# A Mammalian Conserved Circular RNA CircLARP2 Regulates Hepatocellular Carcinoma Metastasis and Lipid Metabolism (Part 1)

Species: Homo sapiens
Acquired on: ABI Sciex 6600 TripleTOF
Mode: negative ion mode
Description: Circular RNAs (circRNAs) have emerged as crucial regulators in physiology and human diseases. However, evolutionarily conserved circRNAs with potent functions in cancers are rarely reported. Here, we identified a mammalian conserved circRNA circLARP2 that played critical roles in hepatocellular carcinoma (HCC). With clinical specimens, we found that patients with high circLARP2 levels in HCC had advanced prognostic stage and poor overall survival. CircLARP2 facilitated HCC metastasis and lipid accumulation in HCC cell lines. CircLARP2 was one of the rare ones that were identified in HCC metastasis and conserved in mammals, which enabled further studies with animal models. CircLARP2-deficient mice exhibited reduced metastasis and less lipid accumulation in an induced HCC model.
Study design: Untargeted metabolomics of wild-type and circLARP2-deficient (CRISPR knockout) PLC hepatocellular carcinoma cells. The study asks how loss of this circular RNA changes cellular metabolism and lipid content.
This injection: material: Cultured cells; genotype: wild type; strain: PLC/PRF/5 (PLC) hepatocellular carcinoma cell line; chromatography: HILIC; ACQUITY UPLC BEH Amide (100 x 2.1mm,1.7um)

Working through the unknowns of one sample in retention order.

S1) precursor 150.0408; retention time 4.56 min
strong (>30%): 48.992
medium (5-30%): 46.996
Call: Likely formula C4H9NO5 ([M-H]-, ion C4H8NO5-). Confidence 0.72.
Structure candidates for C4H9NO5 [M-H]-, most likely first: 2-amino-4-(trioxidanyl)butanoic acid, NC(CCOOO)C(=O)O: 48%; other: 52%
Peak assignments: m/z 48.992 HO3-

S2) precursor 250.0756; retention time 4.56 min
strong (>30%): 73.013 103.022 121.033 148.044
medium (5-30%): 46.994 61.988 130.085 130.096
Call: Candidate ion formulas, none certain: C9H16NO5S- (75% of fragment height). If C9H16NO5S-: fragment formulas: 148.044 C5H10NO2S-, 121.033 C4H9O2S-, 103.022 C4H7OS-, 73.013 C3H5S-. Mass differences fit C5H7NO3 to 121.033.

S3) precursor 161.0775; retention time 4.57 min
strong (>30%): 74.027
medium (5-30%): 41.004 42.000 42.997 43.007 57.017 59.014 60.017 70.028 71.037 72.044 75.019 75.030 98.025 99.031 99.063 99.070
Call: Fragments with one fitting formula: 41.004 C2HO-.
